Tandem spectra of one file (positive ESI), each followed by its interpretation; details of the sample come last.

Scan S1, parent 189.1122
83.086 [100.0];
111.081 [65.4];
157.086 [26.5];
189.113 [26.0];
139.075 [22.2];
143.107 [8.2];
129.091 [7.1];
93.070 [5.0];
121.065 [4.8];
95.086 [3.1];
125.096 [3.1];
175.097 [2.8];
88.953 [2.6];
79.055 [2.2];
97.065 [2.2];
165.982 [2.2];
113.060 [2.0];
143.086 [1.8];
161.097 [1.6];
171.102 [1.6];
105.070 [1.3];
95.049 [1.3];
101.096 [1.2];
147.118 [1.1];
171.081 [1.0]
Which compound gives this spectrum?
Precursor loses CH4O to 157.086. Tentatively Suberic acid monomethyl ester, COC(=O)CCCCCCC(=O)O or a related isomer (C9H16O4, [M+H]+). tR 3.4 min.
Chance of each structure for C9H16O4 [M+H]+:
Suberic acid monomethyl ester, COC(=O)CCCCCCC(=O)O, p=35%
Azelaic acid, O=C(O)CCCCCCCC(=O)O, p=10%
something else, p=55%

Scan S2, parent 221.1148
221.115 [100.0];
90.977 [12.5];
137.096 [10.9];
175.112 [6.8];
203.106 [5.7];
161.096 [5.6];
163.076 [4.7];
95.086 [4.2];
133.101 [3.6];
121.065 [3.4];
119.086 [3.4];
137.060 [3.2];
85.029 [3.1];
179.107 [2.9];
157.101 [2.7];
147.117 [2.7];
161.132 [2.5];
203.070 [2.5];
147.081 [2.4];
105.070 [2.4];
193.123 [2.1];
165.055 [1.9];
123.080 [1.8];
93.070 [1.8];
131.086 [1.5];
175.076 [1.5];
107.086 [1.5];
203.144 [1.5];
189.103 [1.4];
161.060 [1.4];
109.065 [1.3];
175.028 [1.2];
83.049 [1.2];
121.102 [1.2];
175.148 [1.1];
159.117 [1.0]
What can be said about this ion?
Likely formula C11H18O3 ([M+Na]+, ion C11H18NaO3+). Another ion of the same compound would help confirm this. tR 4.4 min.

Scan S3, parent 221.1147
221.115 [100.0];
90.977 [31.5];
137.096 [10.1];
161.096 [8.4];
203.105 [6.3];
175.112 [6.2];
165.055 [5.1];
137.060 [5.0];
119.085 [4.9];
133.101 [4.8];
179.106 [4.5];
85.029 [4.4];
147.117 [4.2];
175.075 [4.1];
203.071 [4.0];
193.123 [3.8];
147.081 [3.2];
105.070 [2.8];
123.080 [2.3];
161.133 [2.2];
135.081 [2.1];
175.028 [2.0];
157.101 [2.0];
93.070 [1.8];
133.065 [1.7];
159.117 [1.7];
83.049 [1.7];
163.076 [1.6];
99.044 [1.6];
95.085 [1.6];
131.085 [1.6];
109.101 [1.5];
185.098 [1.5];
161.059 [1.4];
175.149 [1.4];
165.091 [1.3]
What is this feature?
Likely formula C11H18O3 ([M+Na]+, ion C11H18NaO3+). Another ion of the same compound would help confirm this. tR 3.7 min.

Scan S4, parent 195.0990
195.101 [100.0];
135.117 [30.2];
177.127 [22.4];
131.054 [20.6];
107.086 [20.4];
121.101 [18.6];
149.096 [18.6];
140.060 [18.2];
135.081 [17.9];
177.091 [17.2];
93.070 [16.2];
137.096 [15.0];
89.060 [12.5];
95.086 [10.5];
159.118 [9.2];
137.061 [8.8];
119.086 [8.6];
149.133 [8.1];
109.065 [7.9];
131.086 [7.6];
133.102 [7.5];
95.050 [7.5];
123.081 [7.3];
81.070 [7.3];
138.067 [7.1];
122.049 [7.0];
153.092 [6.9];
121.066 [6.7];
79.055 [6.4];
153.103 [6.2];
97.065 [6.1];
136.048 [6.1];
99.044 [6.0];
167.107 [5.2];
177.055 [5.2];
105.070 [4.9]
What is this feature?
Fragments with one fitting formula: 153.092 C9H13O2+, 138.067 C6H8N3O+, 123.081 C8H11O+, 99.044 C5H7O2+, 97.065 C6H9O+, 95.086 C7H11+, 89.060 C4H9O2+, 81.070 C6H9+. tR 4.8 min.

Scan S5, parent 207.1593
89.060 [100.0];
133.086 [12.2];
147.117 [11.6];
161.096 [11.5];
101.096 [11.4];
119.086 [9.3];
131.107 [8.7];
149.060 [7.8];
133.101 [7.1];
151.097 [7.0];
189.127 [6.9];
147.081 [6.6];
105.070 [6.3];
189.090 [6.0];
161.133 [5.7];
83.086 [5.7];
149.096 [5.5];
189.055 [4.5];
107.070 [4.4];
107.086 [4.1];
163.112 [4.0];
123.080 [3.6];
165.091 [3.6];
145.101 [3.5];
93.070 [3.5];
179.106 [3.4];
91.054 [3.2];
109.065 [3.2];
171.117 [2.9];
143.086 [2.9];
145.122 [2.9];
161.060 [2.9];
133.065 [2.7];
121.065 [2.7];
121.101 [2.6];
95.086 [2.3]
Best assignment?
Likely Triethylene glycol monobutyl ether, CCCCOCCOCCOCCO or a close isomer (C10H22O4, [M+H]+). Likely class: Organooxygen compounds. tR 1.0 min.
Chance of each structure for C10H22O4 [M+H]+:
Triethylene glycol monobutyl ether, CCCCOCCOCCOCCO, p=14%
something else, p=86%

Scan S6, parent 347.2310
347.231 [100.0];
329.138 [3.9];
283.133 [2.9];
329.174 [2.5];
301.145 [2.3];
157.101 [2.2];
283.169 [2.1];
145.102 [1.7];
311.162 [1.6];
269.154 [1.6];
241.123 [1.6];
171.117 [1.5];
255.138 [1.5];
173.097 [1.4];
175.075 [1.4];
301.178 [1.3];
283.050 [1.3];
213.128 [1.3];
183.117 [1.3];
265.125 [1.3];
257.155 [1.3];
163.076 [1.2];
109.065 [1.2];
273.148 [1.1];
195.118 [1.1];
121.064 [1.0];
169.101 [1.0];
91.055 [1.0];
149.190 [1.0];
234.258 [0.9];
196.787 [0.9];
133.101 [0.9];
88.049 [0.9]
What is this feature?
Composition C18H32N2NaO3+; not identified further. Another ion of the same compound would help confirm this. tR 4.2 min.

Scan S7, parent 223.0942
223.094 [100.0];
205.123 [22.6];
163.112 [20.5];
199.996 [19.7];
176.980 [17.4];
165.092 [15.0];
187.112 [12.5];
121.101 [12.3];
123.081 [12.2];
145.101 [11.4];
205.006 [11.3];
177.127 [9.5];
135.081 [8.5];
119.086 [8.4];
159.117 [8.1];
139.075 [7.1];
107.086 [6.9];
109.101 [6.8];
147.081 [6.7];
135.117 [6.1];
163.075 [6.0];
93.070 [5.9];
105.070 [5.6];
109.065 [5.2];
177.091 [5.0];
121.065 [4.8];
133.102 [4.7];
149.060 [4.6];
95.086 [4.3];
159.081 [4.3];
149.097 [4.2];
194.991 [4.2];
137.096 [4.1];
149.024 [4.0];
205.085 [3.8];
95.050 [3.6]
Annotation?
Ion formula probably C10H16NaO4+. tR 2.8 min.

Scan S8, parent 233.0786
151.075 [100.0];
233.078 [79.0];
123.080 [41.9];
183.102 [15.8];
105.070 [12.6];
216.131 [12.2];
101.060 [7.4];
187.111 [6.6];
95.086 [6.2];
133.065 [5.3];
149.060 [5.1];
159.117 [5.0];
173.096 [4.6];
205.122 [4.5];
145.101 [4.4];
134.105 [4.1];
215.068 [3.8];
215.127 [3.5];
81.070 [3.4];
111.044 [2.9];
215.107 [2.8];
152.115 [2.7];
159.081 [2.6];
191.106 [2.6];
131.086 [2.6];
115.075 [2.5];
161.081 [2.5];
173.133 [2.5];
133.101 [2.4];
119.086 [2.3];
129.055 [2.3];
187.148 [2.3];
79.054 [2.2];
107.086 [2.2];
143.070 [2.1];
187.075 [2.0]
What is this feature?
Ion formula probably C11H14NaO4+. tR 1.1 min.

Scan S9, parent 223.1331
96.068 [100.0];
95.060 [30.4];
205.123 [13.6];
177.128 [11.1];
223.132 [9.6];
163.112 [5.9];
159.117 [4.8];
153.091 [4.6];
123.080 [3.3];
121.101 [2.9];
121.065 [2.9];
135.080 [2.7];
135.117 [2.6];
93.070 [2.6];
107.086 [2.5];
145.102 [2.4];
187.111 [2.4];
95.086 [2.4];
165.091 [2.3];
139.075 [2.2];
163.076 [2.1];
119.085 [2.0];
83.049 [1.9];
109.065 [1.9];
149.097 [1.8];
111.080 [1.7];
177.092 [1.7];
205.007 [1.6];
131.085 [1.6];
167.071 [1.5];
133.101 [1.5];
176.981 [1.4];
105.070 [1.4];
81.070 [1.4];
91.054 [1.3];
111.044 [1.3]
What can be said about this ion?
Precursor loses H2O to 205.123, CH2O2 to 177.128. Ion formula probably C13H19O3+. tR 5.1 min.

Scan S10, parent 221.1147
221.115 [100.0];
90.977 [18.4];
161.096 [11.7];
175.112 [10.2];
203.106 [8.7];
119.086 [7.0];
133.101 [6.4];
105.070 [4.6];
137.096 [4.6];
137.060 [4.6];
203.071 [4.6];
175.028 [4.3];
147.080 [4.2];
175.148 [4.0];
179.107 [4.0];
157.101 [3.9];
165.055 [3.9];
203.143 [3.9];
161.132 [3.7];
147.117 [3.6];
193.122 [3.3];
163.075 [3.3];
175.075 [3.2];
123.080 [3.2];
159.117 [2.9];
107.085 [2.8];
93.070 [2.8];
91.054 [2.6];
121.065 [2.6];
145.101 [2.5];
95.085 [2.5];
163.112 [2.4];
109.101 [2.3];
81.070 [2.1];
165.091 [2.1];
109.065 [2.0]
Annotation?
Likely formula C11H18O3 ([M+Na]+, ion C11H18NaO3+). Another ion of the same compound would help confirm this. tR 5.0 min.

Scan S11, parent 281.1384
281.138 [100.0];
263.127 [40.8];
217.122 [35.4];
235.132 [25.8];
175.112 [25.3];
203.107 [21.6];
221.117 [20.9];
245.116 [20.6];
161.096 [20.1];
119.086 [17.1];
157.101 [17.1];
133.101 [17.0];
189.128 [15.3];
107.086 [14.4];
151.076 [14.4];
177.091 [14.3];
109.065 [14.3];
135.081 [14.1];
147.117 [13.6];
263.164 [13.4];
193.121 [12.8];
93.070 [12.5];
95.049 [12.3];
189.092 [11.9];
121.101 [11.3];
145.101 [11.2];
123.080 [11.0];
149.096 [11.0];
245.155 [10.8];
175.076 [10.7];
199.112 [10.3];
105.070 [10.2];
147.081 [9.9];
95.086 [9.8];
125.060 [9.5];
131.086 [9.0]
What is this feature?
Precursor loses H2O to 263.127, CH2O2 to 235.132, C2H4O2 to 221.117, CH2O2 + H2O to 217.122. Likely formula C15H20O5 ([M+H]+, ion C15H21O5+). tR 1.2 min.

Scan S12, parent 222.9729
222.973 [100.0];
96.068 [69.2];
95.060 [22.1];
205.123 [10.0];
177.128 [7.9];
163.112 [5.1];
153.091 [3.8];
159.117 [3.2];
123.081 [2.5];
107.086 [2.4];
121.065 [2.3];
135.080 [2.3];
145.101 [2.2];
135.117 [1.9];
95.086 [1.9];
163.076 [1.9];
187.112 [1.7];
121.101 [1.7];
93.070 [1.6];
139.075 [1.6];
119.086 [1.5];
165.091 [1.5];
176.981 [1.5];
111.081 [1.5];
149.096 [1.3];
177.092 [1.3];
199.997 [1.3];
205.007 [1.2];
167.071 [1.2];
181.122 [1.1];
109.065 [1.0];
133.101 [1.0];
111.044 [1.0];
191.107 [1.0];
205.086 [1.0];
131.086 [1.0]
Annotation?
No confident match or formula. tR 5.1 min.

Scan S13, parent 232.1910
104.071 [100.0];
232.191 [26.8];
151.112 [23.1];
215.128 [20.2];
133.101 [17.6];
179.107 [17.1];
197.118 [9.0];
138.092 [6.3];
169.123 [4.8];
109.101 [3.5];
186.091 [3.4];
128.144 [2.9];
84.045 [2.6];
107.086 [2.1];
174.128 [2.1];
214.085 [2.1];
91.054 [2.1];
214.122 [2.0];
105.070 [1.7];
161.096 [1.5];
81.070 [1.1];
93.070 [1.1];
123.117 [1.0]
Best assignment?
Ion formula probably C12H26NO3+. tR 1.0 min.

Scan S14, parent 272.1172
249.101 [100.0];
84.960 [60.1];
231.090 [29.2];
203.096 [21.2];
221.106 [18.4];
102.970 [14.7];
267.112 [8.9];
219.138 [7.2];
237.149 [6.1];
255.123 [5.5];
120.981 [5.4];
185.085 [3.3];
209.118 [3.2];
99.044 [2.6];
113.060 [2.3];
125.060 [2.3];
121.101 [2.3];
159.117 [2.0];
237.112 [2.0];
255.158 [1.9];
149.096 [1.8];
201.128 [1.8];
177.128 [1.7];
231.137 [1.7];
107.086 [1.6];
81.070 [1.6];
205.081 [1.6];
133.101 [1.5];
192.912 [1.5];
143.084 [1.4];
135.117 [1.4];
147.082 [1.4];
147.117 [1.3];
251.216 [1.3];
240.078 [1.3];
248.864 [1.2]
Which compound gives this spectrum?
Probably not a sample metabolite as such: calcium adduct ion, CaC11H22NO4+. tR 4.5 min.

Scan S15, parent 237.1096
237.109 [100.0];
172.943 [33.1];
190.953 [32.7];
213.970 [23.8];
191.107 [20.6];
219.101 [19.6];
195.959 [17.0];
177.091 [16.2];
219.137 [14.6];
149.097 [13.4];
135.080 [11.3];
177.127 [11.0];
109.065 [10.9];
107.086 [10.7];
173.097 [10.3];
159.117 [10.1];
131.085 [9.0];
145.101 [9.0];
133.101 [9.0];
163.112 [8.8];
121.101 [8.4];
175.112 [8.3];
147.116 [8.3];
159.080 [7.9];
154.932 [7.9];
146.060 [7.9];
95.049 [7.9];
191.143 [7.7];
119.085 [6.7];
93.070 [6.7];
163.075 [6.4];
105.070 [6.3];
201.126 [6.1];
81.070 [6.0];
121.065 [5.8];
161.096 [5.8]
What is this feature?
Ion formula probably C11H18NaO4+. This spectrum alone may not be enough to confirm it. tR 1.3 min.

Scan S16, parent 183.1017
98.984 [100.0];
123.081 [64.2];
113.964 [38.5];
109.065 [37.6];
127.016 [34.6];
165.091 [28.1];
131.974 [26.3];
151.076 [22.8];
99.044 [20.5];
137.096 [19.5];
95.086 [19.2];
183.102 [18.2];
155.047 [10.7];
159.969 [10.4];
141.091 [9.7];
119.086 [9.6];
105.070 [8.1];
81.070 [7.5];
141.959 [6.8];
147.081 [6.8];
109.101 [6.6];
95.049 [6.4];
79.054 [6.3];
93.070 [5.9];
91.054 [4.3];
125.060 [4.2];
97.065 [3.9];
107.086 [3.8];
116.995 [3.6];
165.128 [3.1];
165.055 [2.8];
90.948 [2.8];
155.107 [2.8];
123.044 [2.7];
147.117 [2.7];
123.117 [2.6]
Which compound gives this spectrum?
Precursor loses H2O to 165.091, CH4O to 151.076, CH2O2 to 137.096, C2H4O2 to 123.081. Fragment formulas: 165.091 C10H13O2+, 123.081 C8H11O+, 109.065 C7H9O+. Likely formula C10H14O3 ([M+H]+, ion C10H15O3+). tR 1.3 min.

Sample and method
Source given for the study: environmental samples
Acquired on: Q Exactive
Material: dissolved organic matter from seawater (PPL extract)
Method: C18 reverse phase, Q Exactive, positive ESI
Extract: solid phase extraction (PPL), methanol
Dataset: Lab ETNP 2017 and 2018
